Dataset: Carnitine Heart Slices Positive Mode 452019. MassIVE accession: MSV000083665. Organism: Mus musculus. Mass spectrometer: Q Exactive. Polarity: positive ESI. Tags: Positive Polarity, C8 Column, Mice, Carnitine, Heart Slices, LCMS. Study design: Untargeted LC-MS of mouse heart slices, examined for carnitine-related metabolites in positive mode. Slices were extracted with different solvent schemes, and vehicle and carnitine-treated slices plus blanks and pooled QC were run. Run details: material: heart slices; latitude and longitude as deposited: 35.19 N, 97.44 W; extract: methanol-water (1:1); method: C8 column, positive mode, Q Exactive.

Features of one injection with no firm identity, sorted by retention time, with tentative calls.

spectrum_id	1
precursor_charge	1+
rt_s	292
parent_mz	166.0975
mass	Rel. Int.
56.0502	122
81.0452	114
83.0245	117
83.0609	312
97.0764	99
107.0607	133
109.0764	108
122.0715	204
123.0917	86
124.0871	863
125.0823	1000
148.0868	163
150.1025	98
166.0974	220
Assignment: Best ion formula, uncertain: C8H12N3O+. Confidence 0.54.
Peak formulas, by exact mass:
- 166.0974 precursor
- 148.0868 C8H10N3+
- 124.0871 C6H10N3+
- 123.0917 C7H11N2+
- 122.0715 C6H8N3+
- 109.0764 C6H9N2+
- 107.0607 C6H7N2+
- 97.0764 C5H9N2+
- 83.0609 C4H7N2+
- 83.0245 C3H3N2O+
- 81.0452 C4H5N2+
- 56.0502 C3H6N+

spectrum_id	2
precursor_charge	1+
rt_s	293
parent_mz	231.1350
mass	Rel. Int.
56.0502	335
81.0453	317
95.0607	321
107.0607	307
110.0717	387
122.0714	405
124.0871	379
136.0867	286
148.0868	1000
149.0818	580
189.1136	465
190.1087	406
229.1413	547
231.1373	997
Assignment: Best ion formula, uncertain: C11H15N6+. This ion alone may not settle the call. Confidence 0.89.
Peak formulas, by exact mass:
- 231.1373 precursor
- 190.1087 C9H12N5+
- 189.1136 C10H13N4+
- 149.0818 C7H9N4+
- 148.0868 C8H10N3+
- 136.0867 C7H10N3+
- 124.0871 C6H10N3+
- 122.0714 C6H8N3+
- 110.0717 C5H8N3+
- 107.0607 C6H7N2+
- 95.0607 C5H7N2+
- 81.0453 C4H5N2+
- 56.0502 C3H6N+

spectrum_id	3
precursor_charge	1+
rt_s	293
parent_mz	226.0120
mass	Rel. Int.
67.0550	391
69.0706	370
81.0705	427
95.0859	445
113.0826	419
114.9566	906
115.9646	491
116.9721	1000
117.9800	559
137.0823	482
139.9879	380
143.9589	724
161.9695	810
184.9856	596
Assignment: Reads as inorganic or metal-containing ion. This scan alone may not settle the call. Confidence 0.78.

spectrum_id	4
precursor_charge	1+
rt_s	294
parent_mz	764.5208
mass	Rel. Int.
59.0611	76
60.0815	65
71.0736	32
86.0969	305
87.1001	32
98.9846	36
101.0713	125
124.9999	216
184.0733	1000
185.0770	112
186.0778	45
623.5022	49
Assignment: Best ion formula, uncertain: C43H75NO8P+. Confidence 0.76.
Peak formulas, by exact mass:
- 184.0733 C5H15NO4P+
- 124.9999 C2H6O4P+
- 86.0969 C5H12N+
- 60.0815 C3H10N+

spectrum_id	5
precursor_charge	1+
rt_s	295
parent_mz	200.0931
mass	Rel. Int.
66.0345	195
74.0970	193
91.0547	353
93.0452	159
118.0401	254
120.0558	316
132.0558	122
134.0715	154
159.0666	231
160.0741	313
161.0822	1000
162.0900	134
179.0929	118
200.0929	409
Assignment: Best ion formula, uncertain: C10H10N5+. This ion alone may not settle the call. Confidence 0.59.
Peak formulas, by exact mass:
- 200.0929 precursor
- 161.0822 C8H9N4+
- 160.0741 C8H8N4+•
- 159.0666 C8H7N4+
- 134.0715 C7H8N3+
- 132.0558 C7H6N3+
- 120.0558 C6H6N3+
- 118.0401 C6H4N3+
- 93.0452 C5H5N2+
- 91.0547 C7H7+
- 66.0345 C4H4N+

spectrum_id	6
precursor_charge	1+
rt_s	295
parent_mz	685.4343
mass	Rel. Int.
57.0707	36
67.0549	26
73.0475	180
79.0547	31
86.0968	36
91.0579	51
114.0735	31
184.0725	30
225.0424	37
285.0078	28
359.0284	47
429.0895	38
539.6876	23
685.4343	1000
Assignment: Reads as siloxane background ion. This scan alone may not settle the call. Confidence 0.93.

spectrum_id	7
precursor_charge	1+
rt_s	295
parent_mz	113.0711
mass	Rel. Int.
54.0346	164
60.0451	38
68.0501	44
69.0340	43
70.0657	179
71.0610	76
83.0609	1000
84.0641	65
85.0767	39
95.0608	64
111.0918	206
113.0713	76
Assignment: Ion C5H9N2O+, likely [M+H]+ of C5H8N2O; structure open. Confidence 0.74.
Peak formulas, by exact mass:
- 113.0713 precursor
- 95.0608 C5H7N2+
- 83.0609 C4H7N2+
- 71.0610 C3H7N2+
- 70.0657 C4H8N+
- 69.0340 C4H5O+
- 68.0501 C4H6N+
- 54.0346 C3H4N+
Chance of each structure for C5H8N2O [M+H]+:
- 2H-pyrimidin-1-ylmethanol, OCN1C=CC=NC1: 0.05
- 3-(2-oxoethylamino)propanenitrile, N#CCCNCC=O: 0.05
- none of these: 0.90

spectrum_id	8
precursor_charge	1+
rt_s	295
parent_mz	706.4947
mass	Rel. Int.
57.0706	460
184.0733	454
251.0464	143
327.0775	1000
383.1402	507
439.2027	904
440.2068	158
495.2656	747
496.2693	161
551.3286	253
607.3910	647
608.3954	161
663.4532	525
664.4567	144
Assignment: Small ions: 57.0706 C4H9+.

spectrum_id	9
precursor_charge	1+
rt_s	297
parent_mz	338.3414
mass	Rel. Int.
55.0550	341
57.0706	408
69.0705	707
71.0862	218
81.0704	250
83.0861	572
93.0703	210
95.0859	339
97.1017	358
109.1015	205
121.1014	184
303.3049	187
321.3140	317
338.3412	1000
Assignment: Ion C22H44NO+, likely [M+H]+ of C22H43NO; structure open. Likely class: Fatty Acyls. Confidence 0.91.
Peak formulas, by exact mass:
- 338.3412 precursor
- 303.3049 C22H39+
- 121.1014 C9H13+
- 109.1015 C8H13+
- 97.1017 C7H13+
- 95.0859 C7H11+
- 93.0703 C7H9+
- 83.0861 C6H11+
- 81.0704 C6H9+
- 71.0862 C5H11+
- 69.0705 C5H9+
- 57.0706 C4H9+
- 55.0550 C4H7+

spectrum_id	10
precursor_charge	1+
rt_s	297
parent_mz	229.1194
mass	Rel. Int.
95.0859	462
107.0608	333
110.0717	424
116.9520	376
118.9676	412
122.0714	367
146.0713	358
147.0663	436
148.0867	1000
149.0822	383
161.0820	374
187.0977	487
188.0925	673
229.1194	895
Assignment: Best ion formula, uncertain: C11H13N6+. The call may need more than this one scan. Confidence 0.74.
Peak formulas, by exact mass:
- 229.1194 precursor
- 187.0977 C10H11N4+
- 161.0820 C8H9N4+
- 149.0822 C7H9N4+
- 148.0867 C8H10N3+
- 147.0663 C7H7N4+
- 146.0713 C8H8N3+
- 122.0714 C6H8N3+
- 110.0717 C5H8N3+
- 107.0608 C6H7N2+
- 95.0859 C7H11+

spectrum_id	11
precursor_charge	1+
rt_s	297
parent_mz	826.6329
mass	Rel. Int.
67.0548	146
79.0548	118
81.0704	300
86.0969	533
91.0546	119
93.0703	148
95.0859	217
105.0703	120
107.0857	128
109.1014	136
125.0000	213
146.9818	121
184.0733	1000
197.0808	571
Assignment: Small ions: 109.1014 C8H13+, 107.0857 C8H11+, 105.0703 C8H9+, 95.0859 C7H11+, 93.0703 C7H9+, 91.0546 C7H7+, 86.0969 C5H12N+, 81.0704 C6H9+, 79.0548 C6H7+, 67.0548 C5H7+.

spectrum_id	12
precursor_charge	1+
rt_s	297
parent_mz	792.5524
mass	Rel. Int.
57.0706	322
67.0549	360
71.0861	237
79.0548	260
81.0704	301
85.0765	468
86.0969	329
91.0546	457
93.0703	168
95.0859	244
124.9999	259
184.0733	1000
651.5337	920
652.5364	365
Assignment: Best ion formula, uncertain: C45H79NO8P+. Confidence 0.88.
Peak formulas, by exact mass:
- 184.0733 C5H15NO4P+
- 124.9999 C2H6O4P+
- 95.0859 C7H11+
- 93.0703 C7H9+
- 91.0546 C7H7+
- 86.0969 C5H12N+
- 81.0704 C6H9+
- 79.0548 C6H7+
- 71.0861 C5H11+
- 67.0549 C5H7+
- 57.0706 C4H9+

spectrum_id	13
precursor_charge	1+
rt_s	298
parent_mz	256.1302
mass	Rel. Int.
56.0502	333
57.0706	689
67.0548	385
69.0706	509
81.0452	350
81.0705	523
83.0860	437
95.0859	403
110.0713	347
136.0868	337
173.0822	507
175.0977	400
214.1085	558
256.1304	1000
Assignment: Small ions: 136.0868 C7H10N3+, 110.0713 C5H8N3+, 95.0859 C7H11+, 83.0860 C6H11+, 81.0705 C6H9+, 81.0452 C4H5N2+, 69.0706 C5H9+, 67.0548 C5H7+, 57.0706 C4H9+, 56.0502 C3H6N+. Commonly read as 110.0713 (histidine immonium), though other structures fit.

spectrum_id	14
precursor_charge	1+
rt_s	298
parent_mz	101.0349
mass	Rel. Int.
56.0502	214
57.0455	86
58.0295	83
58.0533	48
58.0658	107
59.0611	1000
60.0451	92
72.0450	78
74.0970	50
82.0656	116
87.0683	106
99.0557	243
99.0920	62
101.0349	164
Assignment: Ion C3H5N2O2+, likely [M+H]+ of C3H4N2O2; structure open. Some main peaks are unassigned, so the spectrum may be mixed.

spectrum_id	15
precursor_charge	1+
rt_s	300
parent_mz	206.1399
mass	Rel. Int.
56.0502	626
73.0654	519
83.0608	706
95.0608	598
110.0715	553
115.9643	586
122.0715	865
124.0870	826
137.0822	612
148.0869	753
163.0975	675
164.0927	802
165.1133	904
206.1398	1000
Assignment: Best ion formula, uncertain: C10H16N5+. Confidence 0.76.
Peak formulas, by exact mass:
- 206.1398 precursor
- 165.1133 C8H13N4+
- 164.0927 C7H10N5+
- 163.0975 C8H11N4+
- 148.0869 C8H10N3+
- 137.0822 C6H9N4+
- 124.0870 C6H10N3+
- 122.0715 C6H8N3+
- 110.0715 C5H8N3+
- 95.0608 C5H7N2+
- 83.0608 C4H7N2+
- 56.0502 C3H6N+

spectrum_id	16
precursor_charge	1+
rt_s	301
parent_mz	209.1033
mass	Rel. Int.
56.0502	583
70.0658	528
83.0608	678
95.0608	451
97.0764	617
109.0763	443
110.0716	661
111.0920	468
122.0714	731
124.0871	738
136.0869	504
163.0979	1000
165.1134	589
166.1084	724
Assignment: Best ion formula, uncertain: C9H13N4O2+. This scan alone may not settle the call. Confidence 0.86.
Peak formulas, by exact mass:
- 165.1134 C8H13N4+
- 163.0979 C8H11N4+
- 136.0869 C7H10N3+
- 124.0871 C6H10N3+
- 122.0714 C6H8N3+
- 111.0920 C6H11N2+
- 110.0716 C5H8N3+
- 109.0763 C6H9N2+
- 97.0764 C5H9N2+
- 95.0608 C5H7N2+
- 83.0608 C4H7N2+
- 70.0658 C4H8N+
- 56.0502 C3H6N+

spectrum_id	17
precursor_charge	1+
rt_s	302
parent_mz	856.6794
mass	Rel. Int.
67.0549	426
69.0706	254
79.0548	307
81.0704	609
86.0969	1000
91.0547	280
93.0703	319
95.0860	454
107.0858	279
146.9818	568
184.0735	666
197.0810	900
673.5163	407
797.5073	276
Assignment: Small ions: 107.0858 C8H11+, 95.0860 C7H11+, 93.0703 C7H9+, 91.0547 C7H7+, 86.0969 C5H12N+, 81.0704 C6H9+, 79.0548 C6H7+, 69.0706 C5H9+, 67.0549 C5H7+. Commonly read as 91.0547 (benzyl or tropylium), though other structures fit.

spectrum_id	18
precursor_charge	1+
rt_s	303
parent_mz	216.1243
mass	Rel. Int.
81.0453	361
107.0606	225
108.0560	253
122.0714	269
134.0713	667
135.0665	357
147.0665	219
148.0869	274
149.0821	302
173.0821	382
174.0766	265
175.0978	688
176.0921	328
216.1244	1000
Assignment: Composition C11H14N5+; not identified further. This scan alone may not settle the call. Confidence 0.92.
Peak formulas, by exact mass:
- 216.1244 precursor
- 175.0978 C9H11N4+
- 173.0821 C9H9N4+
- 149.0821 C7H9N4+
- 148.0869 C8H10N3+
- 147.0665 C7H7N4+
- 135.0665 C6H7N4+
- 134.0713 C7H8N3+
- 122.0714 C6H8N3+
- 108.0560 C5H6N3+
- 107.0606 C6H7N2+
- 81.0453 C4H5N2+

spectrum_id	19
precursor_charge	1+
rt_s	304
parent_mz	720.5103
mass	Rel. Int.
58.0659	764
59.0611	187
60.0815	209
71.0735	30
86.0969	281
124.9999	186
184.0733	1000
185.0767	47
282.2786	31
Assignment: Small ions: 86.0969 C5H12N+, 60.0815 C3H10N+, 59.0611 C2H7N2+, 58.0659 C3H8N+.

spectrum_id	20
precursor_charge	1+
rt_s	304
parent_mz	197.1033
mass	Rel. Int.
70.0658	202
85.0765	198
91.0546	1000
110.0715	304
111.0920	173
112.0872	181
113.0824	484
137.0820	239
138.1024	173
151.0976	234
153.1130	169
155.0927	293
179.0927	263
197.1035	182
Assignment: Ion C8H13N4O2+, likely [M+H]+ of C8H12N4O2; structure open. This scan alone may not settle the call. Confidence 0.83.
Peak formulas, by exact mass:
- 197.1035 precursor
- 179.0927 C8H11N4O+
- 155.0927 C6H11N4O+
- 153.1130 C7H13N4+
- 151.0976 C7H11N4+
- 138.1024 C7H12N3+
- 137.0820 C6H9N4+
- 113.0824 C4H9N4+
- 112.0872 C5H10N3+
- 111.0920 C6H11N2+
- 110.0715 C5H8N3+
- 85.0765 C4H9N2+
- 70.0658 C4H8N+

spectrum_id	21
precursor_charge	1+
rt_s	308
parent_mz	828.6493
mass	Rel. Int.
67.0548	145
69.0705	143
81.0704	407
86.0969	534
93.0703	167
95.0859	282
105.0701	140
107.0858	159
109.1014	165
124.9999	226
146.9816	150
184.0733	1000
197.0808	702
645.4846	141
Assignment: Ion C47H91NO8P+, likely [M+H]+ of C47H90NO8P; structure open. This scan alone may not settle the call. Confidence 0.74.
Peak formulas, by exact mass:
- 645.4846 C36H70O7P+
- 197.0808 C10H13O4+
- 184.0733 C5H15NO4P+
- 124.9999 C2H6O4P+
- 109.1014 C8H13+
- 107.0858 C8H11+
- 105.0701 C8H9+
- 95.0859 C7H11+
- 93.0703 C7H9+
- 86.0969 C5H12N+
- 81.0704 C6H9+
- 69.0705 C5H9+
- 67.0548 C5H7+

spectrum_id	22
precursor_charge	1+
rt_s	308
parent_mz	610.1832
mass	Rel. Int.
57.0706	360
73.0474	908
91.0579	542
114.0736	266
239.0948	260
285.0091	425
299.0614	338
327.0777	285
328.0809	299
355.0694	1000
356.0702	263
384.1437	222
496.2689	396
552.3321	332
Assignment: Reads as siloxane background ion. Confidence 0.95.

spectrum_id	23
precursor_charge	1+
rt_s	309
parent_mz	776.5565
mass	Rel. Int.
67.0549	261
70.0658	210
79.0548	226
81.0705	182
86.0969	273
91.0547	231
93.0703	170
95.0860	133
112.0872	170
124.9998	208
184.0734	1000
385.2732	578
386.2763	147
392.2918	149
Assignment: Best ion formula, uncertain: C45H79NO7P+. Confidence 0.85.
Peak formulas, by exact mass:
- 392.2918 C20H43NO4P+
- 184.0734 C5H15NO4P+
- 124.9998 C2H6O4P+
- 95.0860 C7H11+
- 93.0703 C7H9+
- 91.0547 C7H7+
- 86.0969 C5H12N+
- 81.0705 C6H9+
- 79.0548 C6H7+
- 70.0658 C4H8N+
- 67.0549 C5H7+

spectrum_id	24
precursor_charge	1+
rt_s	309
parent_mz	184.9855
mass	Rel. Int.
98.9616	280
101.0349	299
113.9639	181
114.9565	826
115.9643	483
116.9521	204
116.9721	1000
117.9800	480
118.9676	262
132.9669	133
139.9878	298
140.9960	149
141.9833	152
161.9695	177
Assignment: Reads as inorganic or metal-containing ion. Confidence 0.80.

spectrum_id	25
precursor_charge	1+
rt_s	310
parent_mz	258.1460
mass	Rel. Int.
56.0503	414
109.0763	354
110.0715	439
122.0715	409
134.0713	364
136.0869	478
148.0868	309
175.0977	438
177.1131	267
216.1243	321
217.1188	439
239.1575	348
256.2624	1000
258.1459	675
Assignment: Best ion formula, uncertain: C12H16N7+. This ion alone may not settle the call. Confidence 0.77.
Peak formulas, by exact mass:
- 258.1459 precursor
- 216.1243 C11H14N5+
- 175.0977 C9H11N4+
- 148.0868 C8H10N3+
- 136.0869 C7H10N3+
- 134.0713 C7H8N3+
- 122.0715 C6H8N3+
- 110.0715 C5H8N3+
- 109.0763 C6H9N2+
- 56.0503 C3H6N+

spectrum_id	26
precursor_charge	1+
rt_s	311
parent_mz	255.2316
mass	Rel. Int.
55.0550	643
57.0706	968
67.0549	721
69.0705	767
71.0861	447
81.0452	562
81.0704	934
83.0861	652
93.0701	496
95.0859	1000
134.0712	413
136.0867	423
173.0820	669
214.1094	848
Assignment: Small ions: 95.0859 C7H11+, 83.0861 C6H11+, 81.0704 C6H9+, 71.0861 C5H11+, 69.0705 C5H9+, 67.0549 C5H7+, 57.0706 C4H9+, 55.0550 C4H7+.

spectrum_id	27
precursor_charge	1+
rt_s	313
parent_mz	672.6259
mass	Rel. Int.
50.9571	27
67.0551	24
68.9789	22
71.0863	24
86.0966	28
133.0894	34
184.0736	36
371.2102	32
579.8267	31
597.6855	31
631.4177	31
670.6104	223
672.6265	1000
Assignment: Composition C42H83NNaO3+; not identified further. This ion alone may not settle the call.

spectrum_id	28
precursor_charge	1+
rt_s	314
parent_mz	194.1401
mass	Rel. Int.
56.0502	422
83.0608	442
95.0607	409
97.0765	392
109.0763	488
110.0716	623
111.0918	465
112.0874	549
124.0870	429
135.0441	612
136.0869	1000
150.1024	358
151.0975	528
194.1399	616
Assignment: Best ion formula, uncertain: C9H16N5+. Confidence 0.57.
Peak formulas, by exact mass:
- 194.1399 precursor
- 151.0975 C7H11N4+
- 150.1024 C8H12N3+
- 136.0869 C7H10N3+
- 124.0870 C6H10N3+
- 112.0874 C5H10N3+
- 111.0918 C6H11N2+
- 110.0716 C5H8N3+
- 109.0763 C6H9N2+
- 97.0765 C5H9N2+
- 95.0607 C5H7N2+
- 83.0608 C4H7N2+
- 56.0502 C3H6N+

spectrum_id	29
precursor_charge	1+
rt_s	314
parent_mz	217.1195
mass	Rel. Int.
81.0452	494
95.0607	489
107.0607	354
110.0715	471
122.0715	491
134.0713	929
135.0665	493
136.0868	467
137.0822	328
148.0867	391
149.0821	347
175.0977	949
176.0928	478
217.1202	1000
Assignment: Best ion formula, uncertain: C10H13N6+. Confidence 0.53.
Peak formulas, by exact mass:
- 217.1202 precursor
- 176.0928 C8H10N5+
- 175.0977 C9H11N4+
- 149.0821 C7H9N4+
- 148.0867 C8H10N3+
- 137.0822 C6H9N4+
- 136.0868 C7H10N3+
- 135.0665 C6H7N4+
- 134.0713 C7H8N3+
- 122.0715 C6H8N3+
- 110.0715 C5H8N3+
- 107.0607 C6H7N2+
- 95.0607 C5H7N2+
- 81.0452 C4H5N2+
